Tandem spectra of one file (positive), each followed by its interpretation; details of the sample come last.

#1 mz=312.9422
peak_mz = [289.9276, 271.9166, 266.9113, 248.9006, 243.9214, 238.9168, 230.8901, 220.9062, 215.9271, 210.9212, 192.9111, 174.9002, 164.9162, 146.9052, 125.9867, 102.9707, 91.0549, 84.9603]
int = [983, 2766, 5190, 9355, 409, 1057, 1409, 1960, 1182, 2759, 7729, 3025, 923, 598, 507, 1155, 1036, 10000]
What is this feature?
Reads as inorganic or metal-containing ion. It comes off at 362 s.

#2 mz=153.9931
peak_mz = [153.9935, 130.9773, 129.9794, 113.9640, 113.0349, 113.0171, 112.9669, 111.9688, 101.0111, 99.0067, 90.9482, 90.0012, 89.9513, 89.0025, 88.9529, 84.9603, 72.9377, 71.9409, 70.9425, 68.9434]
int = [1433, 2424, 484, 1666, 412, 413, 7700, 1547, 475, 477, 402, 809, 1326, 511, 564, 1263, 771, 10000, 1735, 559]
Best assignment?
Reads as inorganic or metal-containing ion. It comes off at 361 s.

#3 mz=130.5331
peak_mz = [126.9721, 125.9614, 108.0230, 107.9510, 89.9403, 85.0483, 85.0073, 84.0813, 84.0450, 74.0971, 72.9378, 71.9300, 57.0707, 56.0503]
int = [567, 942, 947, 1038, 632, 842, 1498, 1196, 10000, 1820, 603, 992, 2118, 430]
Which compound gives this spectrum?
Reads as inorganic or metal-containing ion. This scan alone may not settle the call. It comes off at 360 s.

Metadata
Source: Mus musculus
Acquired on: Q Exactive Plus
Sample metadata: material: lung tissue; extract: methanol-water then dichloromethane-methanol; treatment: uninfected control; health: healthy; method: C8 reverse phase, positive polarity, ddMS2, Q Exactive Plus
Title: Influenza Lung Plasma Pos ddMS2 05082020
